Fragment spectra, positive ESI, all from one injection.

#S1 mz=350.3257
strong (>30%): 89.0600 151.0962 [C6H15O4+]
medium (5-30%): 133.0856
weak (<5%): 200.2371
Identity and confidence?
[M+NH4]+ of C19H40O4; a weak lead is 2-[2-(2-tridecoxyethoxy)ethoxy]ethanol, CCCCCCCCCCCCCOCCOCCOCCO or something close to it. Estimated probability 0.52. tR 0.3 min.
Chance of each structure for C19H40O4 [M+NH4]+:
- 2-[2-(2-tridecoxyethoxy)ethoxy]ethanol, CCCCCCCCCCCCCOCCOCCOCCO, p=0.31
- 2-[2-(2-tridecan-2-yloxyethoxy)ethoxy]ethanol, CCCCCCCCCCCC(C)OCCOCCOCCO, p=0.09
- something else, p=0.60

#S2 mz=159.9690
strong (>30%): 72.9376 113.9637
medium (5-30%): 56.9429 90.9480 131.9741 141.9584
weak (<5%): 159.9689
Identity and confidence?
Reads as inorganic or metal-containing ion. Estimated probability 0.80. tR 0.3 min.

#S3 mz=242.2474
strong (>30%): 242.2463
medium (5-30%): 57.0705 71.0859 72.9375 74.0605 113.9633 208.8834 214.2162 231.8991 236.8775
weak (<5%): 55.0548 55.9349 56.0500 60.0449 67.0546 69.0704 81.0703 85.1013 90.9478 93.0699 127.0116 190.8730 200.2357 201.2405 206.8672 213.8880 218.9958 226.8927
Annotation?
Mass differences fit C2H4 to 214.2162. Low-mass fragments fit 85.1013 C6H13+, 74.0605 C3H8NO+, 71.0859 C5H11+, 69.0704 C5H9+, 60.0449 C2H6NO+, 57.0705 C4H9+, 56.0500 C3H6N+, 55.0548 C4H7+. tR 0.5 min.

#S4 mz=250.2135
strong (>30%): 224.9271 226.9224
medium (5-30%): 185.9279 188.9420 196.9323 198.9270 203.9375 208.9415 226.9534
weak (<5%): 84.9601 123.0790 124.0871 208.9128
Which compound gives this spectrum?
Composition C14H29NNaO+; not identified further. Another ion of the same compound would help confirm this. Some main peaks are unassigned, so the spectrum may be mixed. tR 0.7 min.

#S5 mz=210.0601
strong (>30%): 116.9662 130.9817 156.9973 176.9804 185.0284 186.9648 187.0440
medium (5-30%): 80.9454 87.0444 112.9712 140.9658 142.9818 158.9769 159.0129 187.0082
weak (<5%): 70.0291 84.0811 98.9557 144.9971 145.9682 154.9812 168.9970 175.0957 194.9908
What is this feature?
Best ion formula, uncertain: C6H12NO7+. Another ion of the same compound would help confirm this. Some main peaks are unassigned, so the spectrum may be mixed. tR 0.3 min.

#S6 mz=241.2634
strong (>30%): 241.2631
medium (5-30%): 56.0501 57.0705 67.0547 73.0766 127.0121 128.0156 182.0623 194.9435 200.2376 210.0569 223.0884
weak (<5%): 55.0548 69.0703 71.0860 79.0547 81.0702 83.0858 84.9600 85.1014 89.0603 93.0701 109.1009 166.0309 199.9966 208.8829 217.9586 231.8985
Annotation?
Low-mass fragments fit 85.1014 C6H13+, 83.0858 C6H11+, 73.0766 C3H9N2+, 71.0860 C5H11+, 69.0703 C5H9+, 57.0705 C4H9+, 56.0501 C3H6N+, 55.0548 C4H7+. tR 0.5 min.

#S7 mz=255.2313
strong (>30%): 55.0550 [C4H7+] 55.9350 57.0706 [C4H9+] 67.0548 [C5H7+] 69.0705 [C5H9+] 71.0859 [C5H11+] 81.0703 [C6H9+] 83.0859 [C6H11+] 84.9602 93.0702 [C7H9+] 95.0856 [C7H11+] 109.1012 [C8H13+] 149.1324 183.9116 195.1380 213.9224 214.2530 219.2108 [C16H27+ loss of 2 H2O]
medium (5-30%): 79.0548 [C6H7+] 97.0647 [C6H9O+] 97.1014 [C7H13+] 107.0857 [C8H11+] 121.1011 [C9H13+] 125.0962 [C8H13O+] 135.1167 [C10H15+] 201.9223 231.8975 236.9397
Which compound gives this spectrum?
Composition C16H31O2+; not identified further. Estimated probability 1.00. tR 0.5 min.

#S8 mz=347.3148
strong (>30%): 89.0600 151.0963 [C6H15O4+]
medium (5-30%): 62.0753 67.0547 [C5H7+] 95.0857 [C7H11+] 133.0855 285.1625 296.8114 318.0224
Which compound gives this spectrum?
[M+H]+ of C20H42O4; a weak lead is 2-[2-(2-tetradecoxyethoxy)ethoxy]ethanol, CCCCCCCCCCCCCCOCCOCCOCCO or something close to it. Likely class: Organooxygen compounds. Estimated probability 0.52. tR 0.7 min.
Chance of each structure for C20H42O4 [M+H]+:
- 2-[2-(2-tetradecoxyethoxy)ethoxy]ethanol, CCCCCCCCCCCCCCOCCOCCOCCO, p=0.42
- something else, p=0.58

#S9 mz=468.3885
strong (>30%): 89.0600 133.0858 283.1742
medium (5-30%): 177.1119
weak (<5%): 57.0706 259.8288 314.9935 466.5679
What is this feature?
Ion C24H54NO7+, likely [M+NH4]+ of C24H50O7; structure open. Estimated probability 0.89. tR 0.5 min.
Chance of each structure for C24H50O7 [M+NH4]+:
- Hexaethylene glycol monododecyl ether, CCCCCCCCCCCCOCCOCCOCCOCCOCCOCCO, p=0.15
- CCCCCCCCCCC(C)OCCOCCOCCOCCOCCOCCO (in silico), p=0.05
- CCCCCCCC(CCCC)OCCOCCOCCOCCOCCOCCO, p=0.04
- something else, p=0.76

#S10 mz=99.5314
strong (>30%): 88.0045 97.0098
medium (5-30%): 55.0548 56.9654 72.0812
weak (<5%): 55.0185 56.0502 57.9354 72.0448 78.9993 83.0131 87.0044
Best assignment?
No annotation. tR 0.4 min.

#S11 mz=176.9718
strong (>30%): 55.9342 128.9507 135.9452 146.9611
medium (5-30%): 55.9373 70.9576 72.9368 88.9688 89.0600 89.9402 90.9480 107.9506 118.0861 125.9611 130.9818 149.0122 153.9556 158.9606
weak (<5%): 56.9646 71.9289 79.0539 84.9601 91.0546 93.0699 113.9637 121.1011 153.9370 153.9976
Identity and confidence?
Reads as inorganic or metal-containing ion. Estimated probability 0.80. tR 0.5 min.

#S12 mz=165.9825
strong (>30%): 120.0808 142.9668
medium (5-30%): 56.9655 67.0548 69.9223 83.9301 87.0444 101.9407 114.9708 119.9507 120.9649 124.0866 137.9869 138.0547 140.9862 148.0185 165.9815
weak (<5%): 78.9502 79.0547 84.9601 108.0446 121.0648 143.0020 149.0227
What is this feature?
Likely chromium adduct ion: CrC4H6N2O2+. Estimated probability 0.55. tR 0.6 min.

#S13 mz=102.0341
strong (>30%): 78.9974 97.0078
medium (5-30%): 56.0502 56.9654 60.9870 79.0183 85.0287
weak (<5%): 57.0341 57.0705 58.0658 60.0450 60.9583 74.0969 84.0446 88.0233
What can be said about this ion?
Not annotated. tR 0.3 min.

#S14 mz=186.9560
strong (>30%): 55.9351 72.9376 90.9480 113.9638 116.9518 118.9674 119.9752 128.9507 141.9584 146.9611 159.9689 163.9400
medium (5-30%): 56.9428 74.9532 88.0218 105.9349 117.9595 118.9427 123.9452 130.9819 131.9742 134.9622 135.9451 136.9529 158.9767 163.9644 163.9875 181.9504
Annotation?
Reads as inorganic or metal-containing ion. Estimated probability 0.80. tR 0.5 min.

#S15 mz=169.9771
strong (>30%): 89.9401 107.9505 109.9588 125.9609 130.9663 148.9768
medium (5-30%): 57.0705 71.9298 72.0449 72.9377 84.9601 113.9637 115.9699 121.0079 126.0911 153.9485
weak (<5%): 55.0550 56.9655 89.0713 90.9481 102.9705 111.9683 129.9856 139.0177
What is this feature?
Reads as inorganic or metal-containing ion. Estimated probability 0.80. tR 0.3 min.

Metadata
Mass spectrometer: q-exactive plus
Run type: blank
Project: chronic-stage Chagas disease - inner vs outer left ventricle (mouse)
